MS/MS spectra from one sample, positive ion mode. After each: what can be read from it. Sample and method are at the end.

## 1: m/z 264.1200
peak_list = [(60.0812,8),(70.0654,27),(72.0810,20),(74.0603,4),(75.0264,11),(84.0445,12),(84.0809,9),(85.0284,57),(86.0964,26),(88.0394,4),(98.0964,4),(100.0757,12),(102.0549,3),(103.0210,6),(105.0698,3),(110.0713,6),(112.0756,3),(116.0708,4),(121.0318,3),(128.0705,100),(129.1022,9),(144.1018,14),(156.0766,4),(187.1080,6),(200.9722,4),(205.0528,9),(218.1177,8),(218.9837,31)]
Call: Small ions: 144.1018 C7H14NO2+, 129.1022 C6H13N2O+, 128.0705 C6H10NO2+, 100.0757 C5H10NO+, 86.0964 C5H12N+, 85.0284 C4H5O2+, 84.0809 C5H10N+, 84.0445 C4H6NO+, 72.0810 C4H10N+, 70.0654 C4H8N+, 60.0812 C3H10N+. Often a marker: 86.0964 (leucine or isoleucine immonium), 85.0284 (the acylcarnitine marker), 70.0654 (proline immonium); isomers are possible. No formula scored well. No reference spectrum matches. Retention 0.6 min.

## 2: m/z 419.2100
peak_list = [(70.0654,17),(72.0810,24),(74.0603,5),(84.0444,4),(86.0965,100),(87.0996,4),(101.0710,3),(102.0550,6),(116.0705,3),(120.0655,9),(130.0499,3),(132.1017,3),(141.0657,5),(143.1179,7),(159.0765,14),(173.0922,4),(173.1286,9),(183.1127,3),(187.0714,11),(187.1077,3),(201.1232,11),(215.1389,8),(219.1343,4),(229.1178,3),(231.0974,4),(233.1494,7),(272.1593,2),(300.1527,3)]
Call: Best ion formula, uncertain: C17H31N4O8+. Retention 0.6 min.
Peak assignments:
- m/z 70.0654 C4H8N+
- m/z 72.0810 C4H10N+
- m/z 74.0603 C3H8NO+
- m/z 84.0444 C4H6NO+
- m/z 86.0965 C5H12N+
- m/z 102.0550 C4H8NO2+
- m/z 120.0655 C4H10NO3+
- m/z 141.0657 C6H9N2O2+
- m/z 143.1179 C7H15N2O+
- m/z 159.0765 C6H11N2O3+
- m/z 173.1286 C8H17N2O2+
- m/z 187.0714 C7H11N2O4+
- m/z 201.1232 C9H17N2O3+
- m/z 215.1389 C10H19N2O3+
- m/z 219.1343 C9H19N2O4+
- m/z 231.0974 C9H15N2O5+
- m/z 233.1494 C10H21N2O4+

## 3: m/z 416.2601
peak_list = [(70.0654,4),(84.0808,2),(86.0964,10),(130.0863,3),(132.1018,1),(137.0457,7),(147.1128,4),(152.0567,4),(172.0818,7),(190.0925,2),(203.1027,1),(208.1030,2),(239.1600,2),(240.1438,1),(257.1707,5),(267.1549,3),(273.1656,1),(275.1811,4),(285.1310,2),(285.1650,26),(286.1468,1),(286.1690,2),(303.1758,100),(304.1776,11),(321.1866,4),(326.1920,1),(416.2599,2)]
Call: Small ions: 137.0457 C5H5N4O+, 86.0964 C5H12N+. No formula scored well. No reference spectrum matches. Retention 0.4 min.

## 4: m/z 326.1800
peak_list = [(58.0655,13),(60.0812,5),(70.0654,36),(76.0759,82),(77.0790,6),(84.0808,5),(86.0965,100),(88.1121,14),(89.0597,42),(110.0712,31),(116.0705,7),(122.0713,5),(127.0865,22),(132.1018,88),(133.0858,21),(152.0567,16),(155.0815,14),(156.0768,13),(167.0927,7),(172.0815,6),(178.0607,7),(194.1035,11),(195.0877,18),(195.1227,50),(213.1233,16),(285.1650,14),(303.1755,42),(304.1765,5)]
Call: Small ions: 156.0768 C6H10N3O2+, 155.0815 C7H11N2O2+, 133.0858 C6H13O3+, 132.1018 C6H14NO2+, 127.0865 C6H11N2O+, 122.0713 C6H8N3+, 116.0705 C5H10NO2+, 110.0712 C5H8N3+, 89.0597 C4H9O2+, 88.1121 C5H14N+, 86.0965 C5H12N+, 84.0808 C5H10N+, 76.0759 C3H10NO+, 70.0654 C4H8N+, 58.0655 C3H8N+. Often a marker: 133.0858 (polyethylene glycol unit), 110.0712 (histidine immonium), 89.0597 (polyethylene glycol unit); isomers are possible. Candidate ion formulas, none certain: C13H28NO8+ (57% of fragment height). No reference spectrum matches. Retention 0.4 min.

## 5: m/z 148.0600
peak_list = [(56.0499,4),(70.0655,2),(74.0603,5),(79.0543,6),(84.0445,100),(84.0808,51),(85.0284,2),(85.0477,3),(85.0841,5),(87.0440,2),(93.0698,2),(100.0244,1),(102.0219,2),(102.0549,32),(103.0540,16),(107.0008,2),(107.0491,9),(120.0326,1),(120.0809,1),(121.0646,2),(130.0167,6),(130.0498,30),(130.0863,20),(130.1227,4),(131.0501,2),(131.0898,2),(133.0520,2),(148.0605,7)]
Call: Likely glutamic acid, NC(CCC(=O)O)C(=O)O or a close isomer (C5H9NO4, [M+H]+). Retention 0.6 min.
Peak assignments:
- m/z 74.0603 C3H8NO+
- m/z 84.0445 C4H6NO+
- m/z 102.0549 C4H8NO2+
- m/z 130.0498 C5H8NO3+
- m/z 148.0605 C5H10NO4+ precursor
Possible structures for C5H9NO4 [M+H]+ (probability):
- 48% glutamic acid, NC(CCC(=O)O)C(=O)O
- 52% something else

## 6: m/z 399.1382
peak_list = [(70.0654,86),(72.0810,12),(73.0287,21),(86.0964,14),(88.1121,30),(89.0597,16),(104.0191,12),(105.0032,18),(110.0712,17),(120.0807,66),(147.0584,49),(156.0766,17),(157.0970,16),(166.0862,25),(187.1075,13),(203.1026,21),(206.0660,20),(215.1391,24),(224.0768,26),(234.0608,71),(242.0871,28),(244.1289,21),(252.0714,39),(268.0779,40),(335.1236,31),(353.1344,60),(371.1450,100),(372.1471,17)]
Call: Mass differences fit CO to 371.1450, CH2O2 to 353.1344, CH2O2 + H2O to 335.1236. Candidate ion formulas, none certain: C17H23N2O9+ (84% of fragment height). The first would be C17H22N2O9 as [M+H]+. Under C17H23N2O9+: assigned ions: 371.1450 C16H23N2O8+, 353.1344 C16H21N2O7+, 335.1236 C16H19N2O6+, 252.0714 C8H14NO8+, 242.0871 C7H16NO8+, 234.0608 C8H12NO7+, 224.0768 C7H14NO7+, 215.1391 C10H19N2O3+, 206.0660 C7H12NO6+, 203.1026 C8H15N2O4+, 187.1075 C8H15N2O3+, 166.0862 C9H12NO2+, 157.0970 C7H13N2O2+, 120.0807 C8H10N+, 89.0597 C4H9O2+, 88.1121 C5H14N+, 86.0964 C5H12N+, 73.0287 C3H5O2+, 72.0810 C4H10N+, 70.0654 C4H8N+. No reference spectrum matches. Retention 0.5 min.

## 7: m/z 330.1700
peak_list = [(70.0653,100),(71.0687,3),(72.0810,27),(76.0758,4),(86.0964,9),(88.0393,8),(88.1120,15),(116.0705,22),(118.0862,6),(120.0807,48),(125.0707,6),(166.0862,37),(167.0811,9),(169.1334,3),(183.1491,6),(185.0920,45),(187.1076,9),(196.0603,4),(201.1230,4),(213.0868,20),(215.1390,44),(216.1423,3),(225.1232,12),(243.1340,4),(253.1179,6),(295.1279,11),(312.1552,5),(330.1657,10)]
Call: Best ion formula, uncertain: C19H24NO4+. This ion alone may not settle the call. Retention 0.5 min.
Peak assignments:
- m/z 70.0653 C4H8N+
- m/z 72.0810 C4H10N+
- m/z 86.0964 C5H12N+
- m/z 88.0393 C3H6NO2+
- m/z 88.1120 C5H14N+
- m/z 116.0705 C5H10NO2+
- m/z 118.0862 C5H12NO2+
- m/z 120.0807 C8H10N+
- m/z 166.0862 C9H12NO2+
- m/z 196.0603 C9H10NO4+

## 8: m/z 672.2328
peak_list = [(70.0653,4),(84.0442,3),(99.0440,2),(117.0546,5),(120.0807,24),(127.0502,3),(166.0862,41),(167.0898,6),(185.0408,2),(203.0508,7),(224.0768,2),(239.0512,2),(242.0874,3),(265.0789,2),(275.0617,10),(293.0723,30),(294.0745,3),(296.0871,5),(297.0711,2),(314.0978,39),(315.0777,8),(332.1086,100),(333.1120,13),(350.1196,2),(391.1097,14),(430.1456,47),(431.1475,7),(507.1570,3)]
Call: Best ion formula, uncertain: C26H42NO19+. Retention 0.5 min.
Peak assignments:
- m/z 117.0546 C5H9O3+
- m/z 120.0807 C8H10N+
- m/z 166.0862 C9H12NO2+
- m/z 275.0617 C7H15O11+
- m/z 293.0723 C7H17O12+
- m/z 332.1086 C14H20O9+•
- m/z 391.1097 C12H23O14+
- m/z 430.1456 C19H26O11+•

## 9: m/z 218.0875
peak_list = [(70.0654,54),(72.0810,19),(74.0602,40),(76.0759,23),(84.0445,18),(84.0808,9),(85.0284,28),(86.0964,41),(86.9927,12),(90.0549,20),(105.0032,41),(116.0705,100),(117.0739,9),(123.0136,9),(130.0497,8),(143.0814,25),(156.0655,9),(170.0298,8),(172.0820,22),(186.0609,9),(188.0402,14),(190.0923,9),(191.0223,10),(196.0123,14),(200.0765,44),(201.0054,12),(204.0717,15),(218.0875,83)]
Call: Mass differences fit H2O to 200.0765, CH2O2 to 172.0820. No formula scored well. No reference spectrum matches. Retention 0.3 min.

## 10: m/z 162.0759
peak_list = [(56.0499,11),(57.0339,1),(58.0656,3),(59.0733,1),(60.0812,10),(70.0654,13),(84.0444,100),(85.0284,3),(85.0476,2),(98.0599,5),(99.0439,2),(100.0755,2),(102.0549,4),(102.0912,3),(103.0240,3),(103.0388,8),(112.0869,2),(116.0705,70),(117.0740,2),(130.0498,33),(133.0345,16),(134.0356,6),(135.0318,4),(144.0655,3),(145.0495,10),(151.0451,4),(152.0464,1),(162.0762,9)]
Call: [M+H]+ of C6H11NO4, probably Glutamic acid gamma methyl ester, COC(=O)CCC(N)C(=O)O. Retention 0.3 min.
Peak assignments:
- m/z 56.0499 C3H6N+
- m/z 60.0812 C3H10N+
- m/z 70.0654 C4H8N+
- m/z 84.0444 C4H6NO+
- m/z 98.0599 C5H8NO+
- m/z 103.0388 C4H7O3+
- m/z 116.0705 C5H10NO2+
- m/z 130.0498 C5H8NO3+
- m/z 145.0495 C6H9O4+
- m/z 162.0762 C6H12NO4+ precursor
Possible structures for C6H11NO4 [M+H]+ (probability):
- 85% Glutamic acid gamma methyl ester, COC(=O)CCC(N)C(=O)O
- 15% something else

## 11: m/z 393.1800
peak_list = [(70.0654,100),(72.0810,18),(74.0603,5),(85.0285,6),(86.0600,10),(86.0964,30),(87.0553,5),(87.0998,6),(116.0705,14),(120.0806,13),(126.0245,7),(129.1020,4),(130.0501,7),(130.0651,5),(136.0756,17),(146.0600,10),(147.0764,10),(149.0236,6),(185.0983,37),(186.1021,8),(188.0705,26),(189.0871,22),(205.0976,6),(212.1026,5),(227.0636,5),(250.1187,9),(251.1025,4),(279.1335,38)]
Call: Best ion formula, uncertain: C15H29N4O6S+. The call may need more than this one scan. Retention 0.7 min.
Peak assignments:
- m/z 70.0654 C4H8N+
- m/z 72.0810 C4H10N+
- m/z 74.0603 C3H8NO+
- m/z 85.0285 C4H5O2+
- m/z 86.0600 C4H8NO+
- m/z 86.0964 C5H12N+
- m/z 87.0553 C3H7N2O+
- m/z 116.0705 C5H10NO2+
- m/z 120.0806 C8H10N+
- m/z 129.1020 C6H13N2O+
- m/z 130.0501 C5H8NO3+
- m/z 130.0651 C9H8N+
- m/z 136.0756 C8H10NO+
- m/z 146.0600 C9H8NO+
- m/z 147.0764 C5H11N2O3+
- m/z 149.0236 C8H5O3+
- m/z 188.0705 C11H10NO2+
- m/z 189.0871 C7H13N2O4+
- m/z 205.0976 C11H13N2O2+
- m/z 212.1026 C9H14N3O3+
- m/z 250.1187 C12H16N3O3+
- m/z 251.1025 C12H15N2O4+
- m/z 279.1335 C14H19N2O4+

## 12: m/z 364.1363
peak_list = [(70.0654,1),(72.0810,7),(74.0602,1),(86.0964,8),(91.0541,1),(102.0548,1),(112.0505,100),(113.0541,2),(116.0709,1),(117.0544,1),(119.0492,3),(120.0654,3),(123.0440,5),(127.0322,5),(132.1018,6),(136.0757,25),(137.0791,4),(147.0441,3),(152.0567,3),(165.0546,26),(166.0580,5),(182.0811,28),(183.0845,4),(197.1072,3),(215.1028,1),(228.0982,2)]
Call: Small ions: 136.0757 C8H10NO+, 132.1018 C6H14NO2+, 123.0440 C7H7O2+, 112.0505 C4H6N3O+, 86.0964 C5H12N+, 72.0810 C4H10N+. Often a marker: 136.0757 (tyrosine immonium); isomers are possible. Candidate ion formulas, none certain: C14H18N7O5+ (94% of fragment height). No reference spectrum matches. Retention 0.4 min.

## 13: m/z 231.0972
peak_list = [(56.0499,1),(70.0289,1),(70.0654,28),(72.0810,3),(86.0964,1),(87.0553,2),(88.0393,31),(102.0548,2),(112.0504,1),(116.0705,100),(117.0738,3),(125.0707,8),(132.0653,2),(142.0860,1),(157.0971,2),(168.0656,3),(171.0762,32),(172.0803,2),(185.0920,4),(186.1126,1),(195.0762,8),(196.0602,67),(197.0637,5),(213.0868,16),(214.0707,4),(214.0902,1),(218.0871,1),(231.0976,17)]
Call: [M+H]+ of C9H14N2O5; a weak lead is Aspartyl-proline, NC(CC(=O)O)C(=O)N1CCCC1C(=O)O or something close to it. Class: Carboxylic acids and derivatives. Retention 0.3 min.
Peak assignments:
- m/z 70.0654 C4H8N+
- m/z 88.0393 C3H6NO2+
- m/z 116.0705 C5H10NO2+
- m/z 125.0707 C6H9N2O+
- m/z 171.0762 C7H11N2O3+
- m/z 195.0762 C9H11N2O3+
- m/z 196.0602 C9H10NO4+
- m/z 213.0868 C9H13N2O4+
- m/z 231.0976 C9H15N2O5+ precursor
Possible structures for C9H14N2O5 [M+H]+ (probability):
- 67% Aspartyl-proline, NC(CC(=O)O)C(=O)N1CCCC1C(=O)O
- 33% something else

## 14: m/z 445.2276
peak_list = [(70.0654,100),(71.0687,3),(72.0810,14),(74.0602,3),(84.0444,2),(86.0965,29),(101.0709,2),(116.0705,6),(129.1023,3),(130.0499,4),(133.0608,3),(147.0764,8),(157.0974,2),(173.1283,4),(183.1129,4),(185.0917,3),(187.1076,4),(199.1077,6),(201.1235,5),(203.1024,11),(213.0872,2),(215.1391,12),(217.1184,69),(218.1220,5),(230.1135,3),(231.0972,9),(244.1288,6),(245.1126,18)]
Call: Best ion formula, uncertain: C19H33N4O8+. Retention 0.6 min.
Peak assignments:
- m/z 70.0654 C4H8N+
- m/z 72.0810 C4H10N+
- m/z 86.0965 C5H12N+
- m/z 116.0705 C5H10NO2+
- m/z 130.0499 C5H8NO3+
- m/z 147.0764 C5H11N2O3+
- m/z 187.1076 C8H15N2O3+
- m/z 199.1077 C9H15N2O3+
- m/z 201.1235 C9H17N2O3+
- m/z 203.1024 C8H15N2O4+
- m/z 215.1391 C10H19N2O3+
- m/z 217.1184 C9H17N2O4+
- m/z 231.0972 C9H15N2O5+
- m/z 244.1288 C10H18N3O4+
- m/z 245.1126 C10H17N2O5+

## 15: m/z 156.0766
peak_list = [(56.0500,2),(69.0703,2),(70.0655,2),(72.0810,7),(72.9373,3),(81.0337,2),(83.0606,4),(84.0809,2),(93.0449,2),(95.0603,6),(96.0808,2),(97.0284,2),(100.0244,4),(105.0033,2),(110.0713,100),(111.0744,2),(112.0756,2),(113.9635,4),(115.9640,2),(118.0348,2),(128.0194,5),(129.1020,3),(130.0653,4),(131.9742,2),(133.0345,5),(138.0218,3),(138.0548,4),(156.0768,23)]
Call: [M+H]+ of C6H9N3O2, probably histidine, NC(Cc1c[nH]cn1)C(=O)O. Class: Carboxylic acids and derivatives. Retention 0.7 min.
Peak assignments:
- m/z 72.0810 C4H10N+
- m/z 95.0603 C5H7N2+
- m/z 110.0713 C5H8N3+ histidine immonium
- m/z 156.0768 C6H10N3O2+ precursor
Possible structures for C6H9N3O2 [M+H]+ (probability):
- 89% histidine, NC(Cc1c[nH]cn1)C(=O)O
- 11% something else

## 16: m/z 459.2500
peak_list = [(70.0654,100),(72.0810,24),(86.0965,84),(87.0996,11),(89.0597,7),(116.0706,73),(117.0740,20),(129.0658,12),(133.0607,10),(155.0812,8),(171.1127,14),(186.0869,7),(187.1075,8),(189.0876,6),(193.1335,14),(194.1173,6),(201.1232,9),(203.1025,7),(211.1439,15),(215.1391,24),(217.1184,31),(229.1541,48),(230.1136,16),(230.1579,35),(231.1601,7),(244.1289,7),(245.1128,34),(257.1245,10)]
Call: Small ions: 129.0658 C5H9N2O2+, 116.0706 C5H10NO2+, 89.0597 C4H9O2+, 86.0965 C5H12N+, 72.0810 C4H10N+, 70.0654 C4H8N+. Often a marker: 86.0965 (leucine or isoleucine immonium), 70.0654 (proline immonium); isomers are possible. No formula scored well. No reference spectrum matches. Retention 0.7 min.

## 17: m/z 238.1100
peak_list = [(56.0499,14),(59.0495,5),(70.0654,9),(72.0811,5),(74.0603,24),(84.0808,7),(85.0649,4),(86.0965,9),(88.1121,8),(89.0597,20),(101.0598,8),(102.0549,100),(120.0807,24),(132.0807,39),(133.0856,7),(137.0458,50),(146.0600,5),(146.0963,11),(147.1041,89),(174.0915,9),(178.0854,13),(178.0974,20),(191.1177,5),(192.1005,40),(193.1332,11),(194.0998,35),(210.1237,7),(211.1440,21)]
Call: Small ions: 146.0963 C10H12N+, 132.0807 C9H10N+, 120.0807 C8H10N+, 102.0549 C4H8NO2+, 101.0598 C5H9O2+, 89.0597 C4H9O2+, 88.1121 C5H14N+, 86.0965 C5H12N+, 84.0808 C5H10N+, 74.0603 C3H8NO+, 70.0654 C4H8N+, 59.0495 C3H7O+, 56.0499 C3H6N+. Often a marker: 120.0807 (phenylalanine immonium), 89.0597 (polyethylene glycol unit); isomers are possible. No formula scored well. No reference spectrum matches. Retention 0.6 min.

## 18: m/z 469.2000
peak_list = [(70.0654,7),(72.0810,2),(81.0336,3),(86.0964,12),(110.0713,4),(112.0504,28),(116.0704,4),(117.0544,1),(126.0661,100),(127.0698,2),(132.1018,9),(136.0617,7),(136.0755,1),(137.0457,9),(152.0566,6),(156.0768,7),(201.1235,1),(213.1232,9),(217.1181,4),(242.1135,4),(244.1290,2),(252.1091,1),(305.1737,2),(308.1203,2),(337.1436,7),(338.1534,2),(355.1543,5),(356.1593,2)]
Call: Small ions: 137.0457 C5H5N4O+, 136.0617 C5H6N5+, 132.1018 C6H14NO2+, 126.0661 C5H8N3O+, 112.0504 C4H6N3O+, 86.0964 C5H12N+, 70.0654 C4H8N+. No formula scored well. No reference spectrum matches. Retention 0.4 min.

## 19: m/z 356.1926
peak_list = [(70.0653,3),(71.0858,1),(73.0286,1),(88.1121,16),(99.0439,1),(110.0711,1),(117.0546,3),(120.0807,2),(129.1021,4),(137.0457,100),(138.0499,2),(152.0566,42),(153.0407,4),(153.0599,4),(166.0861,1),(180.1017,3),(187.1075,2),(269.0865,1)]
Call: Best ion formula, uncertain: C15H26N5O5+. This ion alone may not settle the call. Retention 0.4 min.
Peak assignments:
- m/z 88.1121 C5H14N+
- m/z 137.0457 C5H5N4O+
- m/z 152.0566 C5H6N5O+

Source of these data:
Source given for the study: environmental samples
Mass spectrometer: Q Exactive
Preparation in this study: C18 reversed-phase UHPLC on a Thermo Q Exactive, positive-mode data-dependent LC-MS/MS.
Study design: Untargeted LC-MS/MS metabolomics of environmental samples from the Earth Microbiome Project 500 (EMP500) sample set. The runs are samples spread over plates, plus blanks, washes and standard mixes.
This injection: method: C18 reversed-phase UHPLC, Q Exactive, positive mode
Study: EMP 500 Metabolomics
MassIVE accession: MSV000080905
